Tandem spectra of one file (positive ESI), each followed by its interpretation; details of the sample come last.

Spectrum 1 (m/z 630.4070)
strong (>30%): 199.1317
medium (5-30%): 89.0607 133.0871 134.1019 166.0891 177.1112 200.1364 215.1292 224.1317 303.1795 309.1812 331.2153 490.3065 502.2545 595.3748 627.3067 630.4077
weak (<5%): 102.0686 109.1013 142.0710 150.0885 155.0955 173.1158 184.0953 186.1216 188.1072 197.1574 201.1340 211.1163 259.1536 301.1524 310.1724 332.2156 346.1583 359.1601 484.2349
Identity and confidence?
Tentative composition C29H60NO13+. The call may need more than this one scan. tR 3.1 min.

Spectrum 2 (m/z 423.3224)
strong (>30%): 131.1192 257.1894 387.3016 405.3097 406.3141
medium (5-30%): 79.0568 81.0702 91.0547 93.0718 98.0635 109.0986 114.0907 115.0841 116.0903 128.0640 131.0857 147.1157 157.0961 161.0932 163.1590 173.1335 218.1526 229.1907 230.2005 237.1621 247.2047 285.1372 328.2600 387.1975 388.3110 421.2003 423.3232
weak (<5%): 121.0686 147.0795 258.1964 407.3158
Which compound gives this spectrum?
Losses from the precursor: 2 H2O to 387.3016. Small ions: 131.0857 C10H11+, 91.0547 C7H7+, 81.0702 C6H9+. tR 3.5 min.

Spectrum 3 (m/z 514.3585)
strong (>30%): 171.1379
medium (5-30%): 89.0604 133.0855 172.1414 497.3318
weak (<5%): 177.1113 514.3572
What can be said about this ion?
[M+NH4]+ of C24H48O10; best candidate, uncertain: CCCCCCCC(=O)OCCOCCOCCOCCOCCOCCOCCOCCO. Estimated probability 0.69. tR 3.7 min.
Ranked candidates for C24H48O10 [M+NH4]+: CCCCCCCC(=O)OCCOCCOCCOCCOCCOCCOCCOCCO 0.69; none of these 0.31

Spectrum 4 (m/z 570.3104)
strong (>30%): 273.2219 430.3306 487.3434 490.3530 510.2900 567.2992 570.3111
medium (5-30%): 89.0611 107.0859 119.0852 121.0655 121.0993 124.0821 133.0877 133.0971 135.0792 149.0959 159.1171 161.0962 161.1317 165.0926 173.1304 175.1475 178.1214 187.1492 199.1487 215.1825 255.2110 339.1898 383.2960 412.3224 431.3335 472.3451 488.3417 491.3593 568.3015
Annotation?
Fragment formulas: 510.2900 C27H44NO6S+, 490.3530 C29H48NO5+, 430.3306 C27H44NO3+, 412.3224 C27H42NO2+, 273.2219 C19H29O+, 161.1317 C12H17+. Tentative composition C29H48NO8S+. Estimated probability 0.80. tR 3.2 min.

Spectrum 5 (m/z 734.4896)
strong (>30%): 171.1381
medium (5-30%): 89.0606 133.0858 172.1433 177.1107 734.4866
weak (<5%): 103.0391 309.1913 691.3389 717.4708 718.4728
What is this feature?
Peaks explained: 171.1381 C10H19O2+, 133.0858 C6H13O3+, 89.0606 C4H9O2+. [M+NH4]+ of C34H68O15, probably CCCCCCCC(=O)OCCOCCOCCOCCOCCOCCOCCOCCOCCOCCOCCOCCOCCO. Estimated probability 0.73. tR 3.8 min.
Ranked candidates for C34H68O15 [M+NH4]+: CCCCCCCC(=O)OCCOCCOCCOCCOCCOCCOCCOCCOCCOCCOCCOCCOCCO 0.73; CCCCC(CC)C(=O)OCCOCCOCCOCCOCCOCCOCCOCCOCCOCCOCCOCCOCCO 0.04; none of these 0.23

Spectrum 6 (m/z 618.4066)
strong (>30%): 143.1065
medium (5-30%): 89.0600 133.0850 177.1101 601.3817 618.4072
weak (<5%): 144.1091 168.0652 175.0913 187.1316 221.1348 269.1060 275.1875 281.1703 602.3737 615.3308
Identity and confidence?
Assigned ions: 601.3817 C28H57O13+, 143.1065 C8H15O2+. [M+NH4]+ of C28H56O13; best candidate, uncertain: CCCCCC(=O)OCCOCCOCCOCCOCCOCCOCCOCCOCCOCCOCCO. Estimated probability 0.69. tR 3.2 min.
Ranked candidates for C28H56O13 [M+NH4]+: CCCCCC(=O)OCCOCCOCCOCCOCCOCCOCCOCCOCCOCCOCCO 0.69; CCC(C)(C)C(=O)OCCOCCOCCOCCOCCOCCOCCOCCOCCOCCOCCO 0.03; none of these 0.28

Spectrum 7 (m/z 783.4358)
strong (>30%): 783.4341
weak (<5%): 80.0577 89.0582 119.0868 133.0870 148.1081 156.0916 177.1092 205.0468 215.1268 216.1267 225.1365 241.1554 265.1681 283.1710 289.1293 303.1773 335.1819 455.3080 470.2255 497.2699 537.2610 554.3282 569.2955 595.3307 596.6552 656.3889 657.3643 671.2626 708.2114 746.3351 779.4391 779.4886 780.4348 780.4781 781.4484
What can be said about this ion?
Tentative composition C35H68NaO17+. This ion alone may not settle the call. tR 3.1 min.

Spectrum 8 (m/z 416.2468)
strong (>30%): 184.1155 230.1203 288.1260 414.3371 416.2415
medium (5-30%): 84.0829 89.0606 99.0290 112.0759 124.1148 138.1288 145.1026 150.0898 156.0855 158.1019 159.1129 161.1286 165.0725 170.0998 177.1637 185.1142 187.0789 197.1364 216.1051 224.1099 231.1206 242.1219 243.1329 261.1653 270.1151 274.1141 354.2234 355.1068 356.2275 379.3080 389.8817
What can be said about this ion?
Small ions: 161.1286 C7H17N2O2+, 159.1129 C7H15N2O2+, 112.0759 C6H10NO+. tR 3.4 min.

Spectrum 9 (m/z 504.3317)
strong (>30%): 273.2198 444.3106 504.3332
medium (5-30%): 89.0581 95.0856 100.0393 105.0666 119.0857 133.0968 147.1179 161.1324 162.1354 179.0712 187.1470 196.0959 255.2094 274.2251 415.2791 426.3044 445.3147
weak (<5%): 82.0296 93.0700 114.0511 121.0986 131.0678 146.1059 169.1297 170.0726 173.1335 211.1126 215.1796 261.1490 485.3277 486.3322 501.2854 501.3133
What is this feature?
Tentative composition C29H46NO6+. This scan alone may not settle the call. Estimated probability 0.87. tR 3.4 min.

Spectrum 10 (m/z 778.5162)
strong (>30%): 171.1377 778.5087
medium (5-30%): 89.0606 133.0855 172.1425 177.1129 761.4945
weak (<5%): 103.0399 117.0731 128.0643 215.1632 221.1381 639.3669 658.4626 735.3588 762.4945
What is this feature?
Peaks explained: 177.1129 C8H17O4+, 171.1377 C10H19O2+, 133.0855 C6H13O3+, 89.0606 C4H9O2+. [M+NH4]+ of C36H72O16; best candidate, uncertain: CCCCCCCC(=O)OCCOCCOCCOCCOCCOCCOCCOCCOCCOCCOCCOCCOCCOCCO. Estimated probability 0.70. tR 3.8 min.
Ranked candidates for C36H72O16 [M+NH4]+: CCCCCCCC(=O)OCCOCCOCCOCCOCCOCCOCCOCCOCCOCCOCCOCCOCCOCCO 0.70; CCCCC(CC)C(=O)OCCOCCOCCOCCOCCOCCOCCOCCOCCOCCOCCOCCOCCOCCO 0.04; none of these 0.26

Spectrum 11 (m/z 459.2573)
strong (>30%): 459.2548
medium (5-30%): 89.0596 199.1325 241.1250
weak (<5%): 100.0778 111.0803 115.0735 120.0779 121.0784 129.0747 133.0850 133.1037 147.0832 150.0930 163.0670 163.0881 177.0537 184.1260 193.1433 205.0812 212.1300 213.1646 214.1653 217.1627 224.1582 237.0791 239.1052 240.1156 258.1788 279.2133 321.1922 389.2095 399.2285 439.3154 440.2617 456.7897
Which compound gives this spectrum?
Small ions: 111.0803 C7H11O+, 89.0596 C4H9O2+. Commonly read as 89.0596 (polyethylene glycol unit), though other structures fit. tR 3.0 min.

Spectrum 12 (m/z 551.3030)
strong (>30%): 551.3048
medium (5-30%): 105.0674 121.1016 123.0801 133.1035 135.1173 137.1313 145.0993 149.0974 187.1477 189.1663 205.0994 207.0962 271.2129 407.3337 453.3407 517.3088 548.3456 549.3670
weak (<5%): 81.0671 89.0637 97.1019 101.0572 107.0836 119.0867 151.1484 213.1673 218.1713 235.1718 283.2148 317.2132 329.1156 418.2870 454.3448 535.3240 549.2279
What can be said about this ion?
Small ions: 151.1484 C11H19+, 135.1173 C10H15+, 123.0801 C8H11O+, 121.1016 C9H13+. tR 3.5 min.

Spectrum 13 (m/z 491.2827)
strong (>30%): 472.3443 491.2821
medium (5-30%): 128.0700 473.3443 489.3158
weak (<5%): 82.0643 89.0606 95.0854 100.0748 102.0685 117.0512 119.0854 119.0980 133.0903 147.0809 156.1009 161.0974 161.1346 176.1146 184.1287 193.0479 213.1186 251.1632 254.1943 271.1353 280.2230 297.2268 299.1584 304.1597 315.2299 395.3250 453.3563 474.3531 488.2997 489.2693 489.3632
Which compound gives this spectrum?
Tentative composition C22H44NaO10+. This ion alone may not settle the call. tR 3.2 min.

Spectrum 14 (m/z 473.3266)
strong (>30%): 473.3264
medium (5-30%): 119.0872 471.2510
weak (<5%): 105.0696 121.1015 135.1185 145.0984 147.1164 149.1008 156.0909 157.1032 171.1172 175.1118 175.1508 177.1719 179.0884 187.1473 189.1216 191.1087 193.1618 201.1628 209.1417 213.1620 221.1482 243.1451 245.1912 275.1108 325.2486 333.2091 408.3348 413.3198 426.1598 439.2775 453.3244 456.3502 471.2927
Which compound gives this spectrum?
Tentative composition C29H45O5+. tR 3.5 min.

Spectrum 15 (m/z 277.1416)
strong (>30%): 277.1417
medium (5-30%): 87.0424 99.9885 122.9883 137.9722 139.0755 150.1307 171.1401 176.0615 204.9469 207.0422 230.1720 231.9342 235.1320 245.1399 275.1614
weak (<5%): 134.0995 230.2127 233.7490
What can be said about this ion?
Ion formula C14H22NaO4+; adduct and structure open. This ion alone may not settle the call. tR 3.3 min.

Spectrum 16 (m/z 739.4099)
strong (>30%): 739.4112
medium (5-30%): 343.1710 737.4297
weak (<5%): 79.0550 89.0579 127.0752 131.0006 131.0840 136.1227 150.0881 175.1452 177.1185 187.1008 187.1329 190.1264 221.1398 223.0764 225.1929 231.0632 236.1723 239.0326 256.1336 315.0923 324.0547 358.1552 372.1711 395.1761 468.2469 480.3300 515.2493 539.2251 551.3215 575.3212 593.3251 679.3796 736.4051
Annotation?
Ion formula C33H64NaO16+; adduct and structure open. This ion alone may not settle the call. tR 3.1 min.

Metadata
Species: Homo sapiens
MS platform: maXis
Study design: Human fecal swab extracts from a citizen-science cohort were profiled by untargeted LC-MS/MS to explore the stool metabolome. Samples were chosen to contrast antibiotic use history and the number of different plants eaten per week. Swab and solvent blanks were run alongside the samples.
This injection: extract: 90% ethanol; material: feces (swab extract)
Title: AMG 500 09202016
Repository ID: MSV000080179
